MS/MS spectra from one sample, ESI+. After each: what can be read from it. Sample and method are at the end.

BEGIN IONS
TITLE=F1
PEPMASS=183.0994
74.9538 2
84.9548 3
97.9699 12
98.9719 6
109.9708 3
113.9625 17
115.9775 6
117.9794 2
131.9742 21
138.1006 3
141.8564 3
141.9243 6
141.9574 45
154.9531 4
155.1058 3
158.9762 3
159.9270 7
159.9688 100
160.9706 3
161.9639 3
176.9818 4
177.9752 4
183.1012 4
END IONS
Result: Reads as inorganic or metal-containing ion. It comes off at 11.7 min.

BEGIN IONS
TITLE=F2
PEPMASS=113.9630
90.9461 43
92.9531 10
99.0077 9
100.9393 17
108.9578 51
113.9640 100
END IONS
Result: Reads as inorganic or metal-containing ion. This scan alone may not settle the call. It comes off at 12.0 min.

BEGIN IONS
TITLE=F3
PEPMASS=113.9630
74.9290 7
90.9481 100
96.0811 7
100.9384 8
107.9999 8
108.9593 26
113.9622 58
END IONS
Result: Reads as iron adduct ion (FeC2H4NO+). This scan alone may not settle the call. It comes off at 12.0 min.

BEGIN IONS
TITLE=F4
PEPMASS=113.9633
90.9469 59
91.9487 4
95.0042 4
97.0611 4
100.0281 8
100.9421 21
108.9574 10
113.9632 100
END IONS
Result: Reads as inorganic or metal-containing ion. It comes off at 12.0 min.

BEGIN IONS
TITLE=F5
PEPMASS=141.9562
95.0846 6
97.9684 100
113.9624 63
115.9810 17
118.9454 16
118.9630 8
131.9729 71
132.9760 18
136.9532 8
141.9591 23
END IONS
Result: Reads as inorganic or metal-containing ion. It comes off at 12.1 min.

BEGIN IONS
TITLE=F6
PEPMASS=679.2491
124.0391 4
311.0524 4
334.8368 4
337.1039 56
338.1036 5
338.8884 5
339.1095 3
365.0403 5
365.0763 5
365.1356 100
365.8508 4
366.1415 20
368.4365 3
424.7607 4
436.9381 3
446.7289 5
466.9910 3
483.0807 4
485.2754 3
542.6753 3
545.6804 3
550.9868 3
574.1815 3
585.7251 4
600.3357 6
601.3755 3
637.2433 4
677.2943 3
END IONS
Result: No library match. Ranked ion formulas (unconfirmed): C27H43N4O14S+ (67% of fragment height). It comes off at 12.1 min.

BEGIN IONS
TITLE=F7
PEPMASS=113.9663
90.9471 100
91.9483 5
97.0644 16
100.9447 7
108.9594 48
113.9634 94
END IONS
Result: Reads as inorganic or metal-containing ion. This scan alone may not settle the call. It comes off at 12.1 min.

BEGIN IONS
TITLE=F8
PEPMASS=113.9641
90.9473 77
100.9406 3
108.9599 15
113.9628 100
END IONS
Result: Reads as iron adduct ion (FeC2H4NO+). It comes off at 12.2 min.

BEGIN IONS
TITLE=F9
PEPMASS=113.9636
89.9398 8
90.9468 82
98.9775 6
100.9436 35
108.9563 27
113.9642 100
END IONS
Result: Reads as iron adduct ion (FeC2H4NO+). It comes off at 12.2 min.

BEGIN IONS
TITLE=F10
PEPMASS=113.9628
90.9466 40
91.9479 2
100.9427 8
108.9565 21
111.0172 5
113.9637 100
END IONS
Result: Reads as inorganic or metal-containing ion. It comes off at 12.2 min.

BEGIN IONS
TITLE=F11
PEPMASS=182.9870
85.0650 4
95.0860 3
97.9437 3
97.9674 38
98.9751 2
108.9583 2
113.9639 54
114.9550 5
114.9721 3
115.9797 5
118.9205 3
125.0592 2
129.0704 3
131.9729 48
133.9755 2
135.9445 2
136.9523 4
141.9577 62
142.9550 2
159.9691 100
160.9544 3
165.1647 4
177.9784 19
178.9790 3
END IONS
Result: Reads as inorganic or metal-containing ion. It comes off at 12.3 min.

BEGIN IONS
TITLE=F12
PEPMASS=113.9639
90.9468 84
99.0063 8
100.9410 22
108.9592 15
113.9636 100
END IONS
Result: Reads as iron adduct ion (FeC2H4NO+). It comes off at 12.3 min.

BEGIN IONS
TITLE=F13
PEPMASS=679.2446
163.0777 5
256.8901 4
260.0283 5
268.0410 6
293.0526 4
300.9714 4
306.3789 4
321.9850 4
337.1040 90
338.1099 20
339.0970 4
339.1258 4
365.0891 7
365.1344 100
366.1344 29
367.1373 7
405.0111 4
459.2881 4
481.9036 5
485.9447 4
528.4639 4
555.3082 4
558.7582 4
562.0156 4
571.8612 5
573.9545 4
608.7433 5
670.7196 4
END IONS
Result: Best ion formula, uncertain: C35H35N8O5S+. This scan alone may not settle the call. It comes off at 12.3 min.
Fragment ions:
163.0777 C7H15O2S+
Structure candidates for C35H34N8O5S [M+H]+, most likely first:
[C-]#[N+]C(=Cc1cc2c(s1)-c1ccc(N(C)CCOC(=O)NCc3ccc(COc4nc(N)nc5nc[nH]c45)cc3)cc1C2(C)C)C(=O)OC 13%
COC(=O)C(C#N)=Cc1cc2c(s1)-c1ccc(N(C)CCOC(=O)NCc3ccc(COc4nc(N)nc5nc[nH]c45)cc3)cc1C2(C)C 6%
not listed 81%

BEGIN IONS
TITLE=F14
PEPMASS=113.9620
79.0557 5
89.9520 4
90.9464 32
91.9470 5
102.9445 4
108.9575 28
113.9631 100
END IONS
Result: Reads as inorganic or metal-containing ion. This scan alone may not settle the call. It comes off at 12.5 min.

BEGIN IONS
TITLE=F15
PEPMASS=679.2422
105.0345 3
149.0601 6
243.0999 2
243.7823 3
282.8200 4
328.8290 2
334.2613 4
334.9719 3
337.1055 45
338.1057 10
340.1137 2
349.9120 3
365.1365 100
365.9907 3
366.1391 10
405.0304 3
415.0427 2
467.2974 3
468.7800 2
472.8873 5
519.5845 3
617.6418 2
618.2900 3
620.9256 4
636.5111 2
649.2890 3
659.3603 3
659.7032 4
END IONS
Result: Best ion formula, uncertain: C35H35N8O5S+. This scan alone may not settle the call. It comes off at 12.7 min.
Fragment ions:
337.1055 C20H17O5+
Structure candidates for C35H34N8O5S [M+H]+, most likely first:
[C-]#[N+]C(=Cc1cc2c(s1)-c1ccc(N(C)CCOC(=O)NCc3ccc(COc4nc(N)nc5nc[nH]c45)cc3)cc1C2(C)C)C(=O)OC 19%
COC(=O)C(C#N)=Cc1cc2c(s1)-c1ccc(N(C)CCOC(=O)NCc3ccc(COc4nc(N)nc5nc[nH]c45)cc3)cc1C2(C)C 7%
not listed 74%

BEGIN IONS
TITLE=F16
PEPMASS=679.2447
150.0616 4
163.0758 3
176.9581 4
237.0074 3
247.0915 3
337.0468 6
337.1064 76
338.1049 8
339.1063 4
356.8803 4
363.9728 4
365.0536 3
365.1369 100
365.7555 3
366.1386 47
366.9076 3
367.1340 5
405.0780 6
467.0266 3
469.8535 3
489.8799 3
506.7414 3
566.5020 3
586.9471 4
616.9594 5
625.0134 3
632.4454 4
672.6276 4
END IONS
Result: Best ion formula, uncertain: C35H35N8O5S+. This scan alone may not settle the call. It comes off at 12.8 min.
Fragment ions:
405.0780 C23H17O5S+
365.1369 C22H21O5+
338.1049 C16H20NO5S+
Structure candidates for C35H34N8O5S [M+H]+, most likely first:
[C-]#[N+]C(=Cc1cc2c(s1)-c1ccc(N(C)CCOC(=O)NCc3ccc(COc4nc(N)nc5nc[nH]c45)cc3)cc1C2(C)C)C(=O)OC 13%
COC(=O)C(C#N)=Cc1cc2c(s1)-c1ccc(N(C)CCOC(=O)NCc3ccc(COc4nc(N)nc5nc[nH]c45)cc3)cc1C2(C)C 5%
not listed 82%

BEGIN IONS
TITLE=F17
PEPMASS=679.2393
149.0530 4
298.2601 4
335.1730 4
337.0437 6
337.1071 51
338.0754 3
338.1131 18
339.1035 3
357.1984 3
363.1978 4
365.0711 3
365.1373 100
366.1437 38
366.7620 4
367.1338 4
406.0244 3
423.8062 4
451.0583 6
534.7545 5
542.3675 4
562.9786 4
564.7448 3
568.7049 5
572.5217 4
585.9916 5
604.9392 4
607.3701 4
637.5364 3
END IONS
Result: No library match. Ranked ion formulas (unconfirmed): C37H35N4O9+ (62% of fragment height). It comes off at 13.0 min.

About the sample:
Organism or sample type: Homo sapiens
Mass spectrometer: maXis
Preparation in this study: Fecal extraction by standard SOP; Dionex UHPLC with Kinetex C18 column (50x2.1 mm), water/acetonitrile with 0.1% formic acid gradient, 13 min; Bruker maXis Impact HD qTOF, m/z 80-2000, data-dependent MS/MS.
Material: feces
Title: Danone fermentation study
Keywords: fecal, fermentation, fermented foods
Repository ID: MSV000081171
